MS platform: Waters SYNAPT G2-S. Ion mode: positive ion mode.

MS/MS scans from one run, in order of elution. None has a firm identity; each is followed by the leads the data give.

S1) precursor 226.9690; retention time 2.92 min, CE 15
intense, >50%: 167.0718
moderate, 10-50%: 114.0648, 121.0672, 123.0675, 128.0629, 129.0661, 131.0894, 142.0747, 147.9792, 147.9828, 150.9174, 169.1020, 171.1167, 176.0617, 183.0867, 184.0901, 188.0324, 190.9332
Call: Unknown.

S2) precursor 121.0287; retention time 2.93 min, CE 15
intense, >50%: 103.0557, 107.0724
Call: Ion formula probably C7H5O2+. May be an in-source fragment. Some main peaks are unassigned, so the spectrum may be mixed.

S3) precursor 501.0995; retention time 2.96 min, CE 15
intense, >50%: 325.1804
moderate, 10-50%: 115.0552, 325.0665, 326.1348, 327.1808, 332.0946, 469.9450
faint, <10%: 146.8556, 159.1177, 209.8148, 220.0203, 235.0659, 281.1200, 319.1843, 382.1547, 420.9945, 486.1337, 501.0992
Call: Ion formula probably C22H22NaO12+. Some main peaks are unassigned, so the spectrum may be mixed.

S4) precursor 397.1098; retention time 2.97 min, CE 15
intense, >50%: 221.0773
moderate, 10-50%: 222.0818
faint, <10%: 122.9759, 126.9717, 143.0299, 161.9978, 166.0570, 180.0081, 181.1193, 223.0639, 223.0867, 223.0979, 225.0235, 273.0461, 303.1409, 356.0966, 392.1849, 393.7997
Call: Ion formula probably C16H22NaO10+. This spectrum alone may not be enough to confirm it. Confidence 0.69.
Annotated peaks: 221.0773 = C10H14NaO4+; 223.0979 = C12H15O4+

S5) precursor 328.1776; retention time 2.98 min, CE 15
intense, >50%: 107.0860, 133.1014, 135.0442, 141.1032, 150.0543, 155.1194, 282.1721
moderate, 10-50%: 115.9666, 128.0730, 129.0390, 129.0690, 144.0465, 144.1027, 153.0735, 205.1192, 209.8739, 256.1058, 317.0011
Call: Neutral losses: CH2O2 to 282.1721. Low-mass fragments fit 155.1194 C8H15N2O+, 141.1032 C7H13N2O+, 133.1014 C10H13+, 107.0860 C8H11+.

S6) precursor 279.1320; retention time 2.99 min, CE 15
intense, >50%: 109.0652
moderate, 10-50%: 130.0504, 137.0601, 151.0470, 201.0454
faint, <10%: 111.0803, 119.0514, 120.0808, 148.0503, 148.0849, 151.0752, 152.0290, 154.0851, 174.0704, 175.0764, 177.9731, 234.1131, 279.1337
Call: C12H20N2NaO4+; most likely C12H20N2O4 as [M+Na]+. No structure assigned. Another ion of the same compound would help confirm this. Confidence 0.74.
Annotated peaks: 109.0652 = C7H9O+; 120.0808 = C8H10N+; 130.0504 = C5H8NO3+; 137.0601 = C8H9O2+; 151.0470 = C5H8N2NaO2+; 151.0752 = C9H11O2+; 175.0764 = C11H11O2+; 279.1337 = C12H20N2NaO4+ (precursor)

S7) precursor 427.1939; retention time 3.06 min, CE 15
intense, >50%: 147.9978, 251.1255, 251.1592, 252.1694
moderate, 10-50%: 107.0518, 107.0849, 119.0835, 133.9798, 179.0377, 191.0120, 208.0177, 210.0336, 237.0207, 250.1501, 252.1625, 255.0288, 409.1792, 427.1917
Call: The ion is C19H32NaO9+. A better scan would help confirm this.

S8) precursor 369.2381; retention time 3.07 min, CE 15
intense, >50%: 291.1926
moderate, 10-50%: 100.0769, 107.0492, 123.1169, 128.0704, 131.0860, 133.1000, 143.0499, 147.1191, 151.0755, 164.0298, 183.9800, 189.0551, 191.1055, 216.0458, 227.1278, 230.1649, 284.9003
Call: Ion formula probably C19H33N2O5+. A better scan would help confirm this. Confidence 0.88.
Annotated peaks: 100.0769 = C5H10NO+; 107.0492 = C7H7O+; 123.1169 = C9H15+; 128.0704 = C6H10NO2+; 131.0860 = C10H11+; 133.1000 = C10H13+; 143.0499 = C10H7O+; 151.0755 = C9H11O2+; 189.0551 = C11H9O3+; 191.1055 = C12H15O2+; 227.1278 = C12H19O4+; 291.1926 = C13H27N2O5+ loss of C6H6

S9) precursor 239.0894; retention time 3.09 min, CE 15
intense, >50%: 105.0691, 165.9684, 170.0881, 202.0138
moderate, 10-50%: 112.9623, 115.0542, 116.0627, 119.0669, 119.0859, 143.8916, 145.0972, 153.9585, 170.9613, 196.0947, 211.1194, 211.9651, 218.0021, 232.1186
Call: Low-mass fragments fit 115.0542 C9H7+.

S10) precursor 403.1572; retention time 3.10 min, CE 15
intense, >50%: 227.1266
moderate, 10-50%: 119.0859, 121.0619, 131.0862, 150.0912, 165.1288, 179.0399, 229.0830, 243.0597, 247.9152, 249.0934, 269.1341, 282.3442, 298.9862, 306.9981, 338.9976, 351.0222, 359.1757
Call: Neutral losses: C6H8O6 to 227.1266. Low-mass fragments fit 165.1288 C11H17O+, 131.0862 C10H11+, 119.0859 C9H11+.

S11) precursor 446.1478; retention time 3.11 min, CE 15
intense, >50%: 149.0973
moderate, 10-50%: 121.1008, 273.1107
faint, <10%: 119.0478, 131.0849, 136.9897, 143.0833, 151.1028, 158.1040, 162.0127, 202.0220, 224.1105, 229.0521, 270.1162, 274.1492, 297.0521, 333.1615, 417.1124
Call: Low-mass fragments fit 149.0973 C10H13O+.

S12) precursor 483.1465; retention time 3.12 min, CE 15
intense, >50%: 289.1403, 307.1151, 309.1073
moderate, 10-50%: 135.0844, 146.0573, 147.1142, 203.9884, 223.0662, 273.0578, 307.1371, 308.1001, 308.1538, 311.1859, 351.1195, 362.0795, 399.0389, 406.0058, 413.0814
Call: Ion formula probably C20H28NaO12+. A better scan would help confirm this. Confidence 0.75.
Annotated peaks: 273.0578 = C9H14NaO8+; 289.1403 = C15H22NaO4+; 307.1151 = C14H20NaO6+

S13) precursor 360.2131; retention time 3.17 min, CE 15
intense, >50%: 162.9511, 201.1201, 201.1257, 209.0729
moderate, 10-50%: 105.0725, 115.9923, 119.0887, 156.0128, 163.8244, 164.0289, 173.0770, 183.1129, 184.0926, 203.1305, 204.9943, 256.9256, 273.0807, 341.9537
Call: Ion formula probably C16H30N3O6+. This spectrum alone may not be enough to confirm it. Some main peaks are unassigned, so the spectrum may be mixed.

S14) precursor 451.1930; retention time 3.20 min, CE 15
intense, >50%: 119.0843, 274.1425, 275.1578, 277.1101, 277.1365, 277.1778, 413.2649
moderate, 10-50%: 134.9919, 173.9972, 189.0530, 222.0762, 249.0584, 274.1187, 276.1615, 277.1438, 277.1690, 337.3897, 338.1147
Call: Ion formula probably C21H32NaO9+. This spectrum alone may not be enough to confirm it.

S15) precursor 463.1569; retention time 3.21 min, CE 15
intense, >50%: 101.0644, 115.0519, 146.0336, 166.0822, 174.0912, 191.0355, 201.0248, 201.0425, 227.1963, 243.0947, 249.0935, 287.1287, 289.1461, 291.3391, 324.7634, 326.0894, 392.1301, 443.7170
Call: The ion is C21H28NaO10+. A better scan would help confirm this.
